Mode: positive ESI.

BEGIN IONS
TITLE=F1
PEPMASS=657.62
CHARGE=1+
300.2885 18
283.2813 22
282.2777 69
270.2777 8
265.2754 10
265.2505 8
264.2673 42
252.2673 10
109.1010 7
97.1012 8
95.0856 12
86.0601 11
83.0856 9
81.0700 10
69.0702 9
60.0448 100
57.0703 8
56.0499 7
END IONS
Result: Ion formula probably C40H82NO5+. What was isolated is the M+1 isotope of that ion. Retention time: 540 s.

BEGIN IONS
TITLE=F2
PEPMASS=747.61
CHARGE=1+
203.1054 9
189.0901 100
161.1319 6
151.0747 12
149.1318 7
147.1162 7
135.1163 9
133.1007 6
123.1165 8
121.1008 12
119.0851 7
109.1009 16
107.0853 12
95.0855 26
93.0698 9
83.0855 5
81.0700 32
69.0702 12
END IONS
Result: Low-mass fragments fit 123.1165 C9H15+, 109.1009 C8H13+, 107.0853 C8H11+, 95.0855 C7H11+, 93.0698 C7H9+, 83.0855 C6H11+, 81.0700 C6H9+, 69.0702 C5H9+. No confident formula. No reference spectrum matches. Retention time: 541 s.

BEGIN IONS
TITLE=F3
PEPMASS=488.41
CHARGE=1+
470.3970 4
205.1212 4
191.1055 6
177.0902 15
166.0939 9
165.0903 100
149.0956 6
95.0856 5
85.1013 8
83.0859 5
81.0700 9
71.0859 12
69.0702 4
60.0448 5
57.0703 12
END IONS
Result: Low-mass fragments fit 85.1013 C6H13+, 83.0859 C6H11+, 81.0700 C6H9+, 71.0859 C5H11+, 57.0703 C4H9+. No confident formula. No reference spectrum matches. Retention time: 541 s.

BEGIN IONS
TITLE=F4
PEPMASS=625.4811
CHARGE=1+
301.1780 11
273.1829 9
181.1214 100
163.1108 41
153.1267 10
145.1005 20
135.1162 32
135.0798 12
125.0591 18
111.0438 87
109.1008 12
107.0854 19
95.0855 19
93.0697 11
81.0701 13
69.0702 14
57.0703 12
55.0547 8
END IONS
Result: Low-mass fragments fit 111.0438 C6H7O2+, 107.0854 C8H11+, 95.0855 C7H11+, 93.0697 C7H9+, 81.0701 C6H9+, 69.0702 C5H9+, 57.0703 C4H9+, 55.0547 C4H7+. No confident formula. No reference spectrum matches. Retention time: 541 s.

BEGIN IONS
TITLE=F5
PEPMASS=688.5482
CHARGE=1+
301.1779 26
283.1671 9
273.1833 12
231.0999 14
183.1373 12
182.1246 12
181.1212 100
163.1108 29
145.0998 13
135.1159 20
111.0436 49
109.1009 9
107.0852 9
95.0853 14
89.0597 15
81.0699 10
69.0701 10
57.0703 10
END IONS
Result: Low-mass fragments fit 109.1009 C8H13+, 95.0853 C7H11+, 89.0597 C4H9O2+, 81.0699 C6H9+, 69.0701 C5H9+, 57.0703 C4H9+. No confident formula. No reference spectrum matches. Retention time: 542 s.

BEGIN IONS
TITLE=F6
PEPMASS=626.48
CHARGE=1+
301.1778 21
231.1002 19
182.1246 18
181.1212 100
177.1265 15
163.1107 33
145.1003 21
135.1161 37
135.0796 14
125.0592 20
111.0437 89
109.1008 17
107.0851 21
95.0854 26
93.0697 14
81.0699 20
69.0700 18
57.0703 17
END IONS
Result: Low-mass fragments fit 95.0854 C7H11+, 93.0697 C7H9+, 81.0699 C6H9+, 69.0700 C5H9+, 57.0703 C4H9+. No confident formula. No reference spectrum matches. Retention time: 542 s.

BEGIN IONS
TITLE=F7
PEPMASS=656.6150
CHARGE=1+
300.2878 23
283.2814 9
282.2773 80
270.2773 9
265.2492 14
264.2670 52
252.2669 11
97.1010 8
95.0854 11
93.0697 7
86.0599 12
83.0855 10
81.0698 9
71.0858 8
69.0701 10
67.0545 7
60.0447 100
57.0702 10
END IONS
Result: Low-mass fragments fit 97.1010 C7H13+, 95.0854 C7H11+, 93.0697 C7H9+, 86.0599 C4H8NO+, 83.0855 C6H11+, 81.0698 C6H9+, 71.0858 C5H11+, 69.0701 C5H9+, 67.0545 C5H7+, 60.0447 C2H6NO+, 57.0702 C4H9+. No confident formula. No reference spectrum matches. Retention time: 542 s.

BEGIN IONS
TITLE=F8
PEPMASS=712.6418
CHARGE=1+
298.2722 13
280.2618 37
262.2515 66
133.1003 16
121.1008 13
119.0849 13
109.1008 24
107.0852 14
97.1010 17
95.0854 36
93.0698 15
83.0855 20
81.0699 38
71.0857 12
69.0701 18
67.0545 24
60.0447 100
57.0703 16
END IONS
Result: Low-mass fragments fit 107.0852 C8H11+, 97.1010 C7H13+, 95.0854 C7H11+, 93.0698 C7H9+, 83.0855 C6H11+, 81.0699 C6H9+, 71.0857 C5H11+, 69.0701 C5H9+, 67.0545 C5H7+, 60.0447 C2H6NO+, 57.0703 C4H9+. No confident formula. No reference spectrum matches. Retention time: 542 s.

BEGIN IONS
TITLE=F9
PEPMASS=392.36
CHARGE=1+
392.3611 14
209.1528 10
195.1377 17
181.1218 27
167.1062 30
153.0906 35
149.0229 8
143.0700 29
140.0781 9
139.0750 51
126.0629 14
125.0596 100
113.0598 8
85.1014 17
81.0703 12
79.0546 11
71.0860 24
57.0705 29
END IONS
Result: Ion formula probably C26H47O2+. What was isolated is the M+1 isotope of that ion. Confidence 0.69. Retention time: 542 s.

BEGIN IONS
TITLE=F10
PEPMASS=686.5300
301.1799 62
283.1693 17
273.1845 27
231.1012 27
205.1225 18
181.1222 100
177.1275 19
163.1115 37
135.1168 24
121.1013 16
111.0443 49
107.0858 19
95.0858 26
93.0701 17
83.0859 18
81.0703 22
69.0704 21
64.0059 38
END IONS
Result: Low-mass fragments fit 163.1115 C11H15O+, 111.0443 C6H7O2+, 107.0858 C8H11+, 95.0858 C7H11+, 93.0701 C7H9+, 83.0859 C6H11+, 81.0703 C6H9+, 69.0704 C5H9+. No confident formula. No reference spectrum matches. Retention time: 543 s.

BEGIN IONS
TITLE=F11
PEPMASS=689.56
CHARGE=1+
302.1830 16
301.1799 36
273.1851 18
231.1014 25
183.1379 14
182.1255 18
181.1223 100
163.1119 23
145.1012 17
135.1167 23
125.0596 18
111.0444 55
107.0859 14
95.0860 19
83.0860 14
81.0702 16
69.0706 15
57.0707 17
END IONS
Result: Low-mass fragments fit 163.1119 C11H15O+, 125.0596 C7H9O2+, 111.0444 C6H7O2+, 107.0859 C8H11+, 95.0860 C7H11+, 83.0860 C6H11+, 81.0702 C6H9+. No confident formula. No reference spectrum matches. Retention time: 543 s.

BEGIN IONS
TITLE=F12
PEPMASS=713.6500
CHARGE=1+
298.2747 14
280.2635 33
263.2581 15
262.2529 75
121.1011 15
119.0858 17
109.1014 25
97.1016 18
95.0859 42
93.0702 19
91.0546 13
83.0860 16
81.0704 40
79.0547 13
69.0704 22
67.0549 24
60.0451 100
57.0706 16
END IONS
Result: Low-mass fragments fit 119.0858 C9H11+, 109.1014 C8H13+, 97.1016 C7H13+, 95.0859 C7H11+, 93.0702 C7H9+, 91.0546 C7H7+, 83.0860 C6H11+, 81.0704 C6H9+, 79.0547 C6H7+, 69.0704 C5H9+. No confident formula. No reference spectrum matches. Retention time: 544 s.

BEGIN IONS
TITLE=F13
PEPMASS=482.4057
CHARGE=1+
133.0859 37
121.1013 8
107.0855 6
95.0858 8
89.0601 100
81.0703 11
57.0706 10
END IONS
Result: Low-mass fragments fit 107.0855 C8H11+, 95.0858 C7H11+, 89.0601 C4H9O2+, 81.0703 C6H9+. No confident formula. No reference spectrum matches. Retention time: 546 s.

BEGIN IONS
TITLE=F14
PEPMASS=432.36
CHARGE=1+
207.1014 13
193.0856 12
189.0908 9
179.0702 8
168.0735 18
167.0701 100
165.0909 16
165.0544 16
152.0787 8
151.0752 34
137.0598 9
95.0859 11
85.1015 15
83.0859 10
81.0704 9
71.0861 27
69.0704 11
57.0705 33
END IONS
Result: Low-mass fragments fit 95.0859 C7H11+, 85.1015 C6H13+, 83.0859 C6H11+, 81.0704 C6H9+, 71.0861 C5H11+, 69.0704 C5H9+. No confident formula. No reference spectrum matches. Retention time: 546 s.

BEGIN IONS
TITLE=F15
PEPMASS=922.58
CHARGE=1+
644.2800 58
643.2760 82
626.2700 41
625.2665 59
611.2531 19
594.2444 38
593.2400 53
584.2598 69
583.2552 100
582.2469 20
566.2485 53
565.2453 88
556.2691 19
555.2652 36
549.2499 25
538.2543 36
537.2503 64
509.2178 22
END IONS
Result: Ion formula probably C55H77N4O8+. What was isolated is the M+1 isotope of that ion. Confidence 0.69. Retention time: 547 s.

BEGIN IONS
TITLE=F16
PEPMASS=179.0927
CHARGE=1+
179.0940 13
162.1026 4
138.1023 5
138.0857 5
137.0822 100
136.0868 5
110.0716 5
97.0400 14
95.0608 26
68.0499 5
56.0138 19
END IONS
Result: Low-mass fragments fit 137.0822 C6H9N4+, 97.0400 C4H5N2O+, 95.0608 C5H7N2+. No confident formula. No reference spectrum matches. Retention time: 549 s.

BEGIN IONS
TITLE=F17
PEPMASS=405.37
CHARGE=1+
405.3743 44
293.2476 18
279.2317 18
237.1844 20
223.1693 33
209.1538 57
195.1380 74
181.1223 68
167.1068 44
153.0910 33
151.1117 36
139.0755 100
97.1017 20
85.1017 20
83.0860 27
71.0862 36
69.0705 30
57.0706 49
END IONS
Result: Low-mass fragments fit 151.1117 C10H15O+, 97.1017 C7H13+, 85.1017 C6H13+, 83.0860 C6H11+, 69.0705 C5H9+. No confident formula. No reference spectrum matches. Retention time: 549 s.

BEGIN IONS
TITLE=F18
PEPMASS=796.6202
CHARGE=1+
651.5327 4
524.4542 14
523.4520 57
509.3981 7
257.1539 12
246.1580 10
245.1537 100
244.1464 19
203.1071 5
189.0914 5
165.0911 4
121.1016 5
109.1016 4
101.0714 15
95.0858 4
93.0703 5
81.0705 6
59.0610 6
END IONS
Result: Low-mass fragments fit 101.0714 C4H9N2O+. No confident formula. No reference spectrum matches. Retention time: 553 s.

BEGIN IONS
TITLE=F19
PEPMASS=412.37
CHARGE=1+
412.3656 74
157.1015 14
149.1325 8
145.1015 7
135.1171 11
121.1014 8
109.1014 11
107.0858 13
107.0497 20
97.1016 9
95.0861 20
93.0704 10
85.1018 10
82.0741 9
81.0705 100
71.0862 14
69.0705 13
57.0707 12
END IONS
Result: Low-mass fragments fit 157.1015 C12H13+, 149.1325 C11H17+, 109.1014 C8H13+, 107.0858 C8H11+, 107.0497 C7H7O+, 97.1016 C7H13+, 95.0861 C7H11+, 93.0704 C7H9+, 85.1018 C6H13+, 81.0705 C6H9+, 69.0705 C5H9+. No confident formula. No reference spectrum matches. Retention time: 553 s.

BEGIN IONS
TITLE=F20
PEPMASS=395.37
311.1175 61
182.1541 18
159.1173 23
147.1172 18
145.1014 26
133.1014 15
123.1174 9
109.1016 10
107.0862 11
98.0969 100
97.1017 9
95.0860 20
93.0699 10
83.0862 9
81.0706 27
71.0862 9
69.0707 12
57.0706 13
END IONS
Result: Low-mass fragments fit 123.1174 C9H15+, 109.1016 C8H13+, 107.0862 C8H11+, 98.0969 C6H12N+, 97.1017 C7H13+, 95.0860 C7H11+, 93.0699 C7H9+, 71.0862 C5H11+. No confident formula. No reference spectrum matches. Retention time: 554 s.

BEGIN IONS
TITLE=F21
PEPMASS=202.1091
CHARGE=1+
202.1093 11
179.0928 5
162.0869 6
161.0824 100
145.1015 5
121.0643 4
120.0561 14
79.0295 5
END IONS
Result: Low-mass fragments fit 161.0824 C8H9N4+, 120.0561 C6H6N3+, 79.0295 C4H3N2+. No confident formula. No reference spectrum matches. Retention time: 555 s.

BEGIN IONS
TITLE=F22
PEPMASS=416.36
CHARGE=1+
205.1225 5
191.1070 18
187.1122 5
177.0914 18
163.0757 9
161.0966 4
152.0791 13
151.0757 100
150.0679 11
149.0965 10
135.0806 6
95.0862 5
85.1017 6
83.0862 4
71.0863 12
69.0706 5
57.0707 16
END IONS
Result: Low-mass fragments fit 151.0757 C9H11O2+, 149.0965 C10H13O+, 135.0806 C9H11O+, 85.1017 C6H13+. No confident formula. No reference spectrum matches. Retention time: 557 s.

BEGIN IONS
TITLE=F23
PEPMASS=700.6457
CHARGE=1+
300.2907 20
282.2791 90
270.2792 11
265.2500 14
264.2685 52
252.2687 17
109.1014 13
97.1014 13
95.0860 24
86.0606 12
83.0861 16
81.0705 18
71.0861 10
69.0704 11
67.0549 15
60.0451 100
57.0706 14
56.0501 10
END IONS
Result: Low-mass fragments fit 109.1014 C8H13+, 97.1014 C7H13+, 95.0860 C7H11+, 86.0606 C4H8NO+, 83.0861 C6H11+, 81.0705 C6H9+, 71.0861 C5H11+, 69.0704 C5H9+. No confident formula. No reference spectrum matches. Retention time: 560 s.

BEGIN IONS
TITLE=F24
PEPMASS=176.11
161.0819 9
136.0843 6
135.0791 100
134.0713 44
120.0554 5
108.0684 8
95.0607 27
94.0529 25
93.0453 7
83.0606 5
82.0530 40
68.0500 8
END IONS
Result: No confident formula. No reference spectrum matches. Retention time: 564 s.

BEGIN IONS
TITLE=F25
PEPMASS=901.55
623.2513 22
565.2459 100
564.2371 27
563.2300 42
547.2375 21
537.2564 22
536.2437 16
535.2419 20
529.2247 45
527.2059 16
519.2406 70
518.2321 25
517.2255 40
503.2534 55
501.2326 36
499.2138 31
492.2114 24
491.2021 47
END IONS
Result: No confident formula. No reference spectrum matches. Retention time: 566 s.

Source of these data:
Species: Euphorbiaceae
MS platform: Q-Exactive Plus
Preparation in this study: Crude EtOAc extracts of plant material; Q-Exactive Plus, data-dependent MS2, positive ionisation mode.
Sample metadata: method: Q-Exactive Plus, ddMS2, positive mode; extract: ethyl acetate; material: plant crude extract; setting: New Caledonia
Dataset: New Caledonian Euphorbiaceae part1
Keywords: euphorbiaceae, new-caledonia
Repository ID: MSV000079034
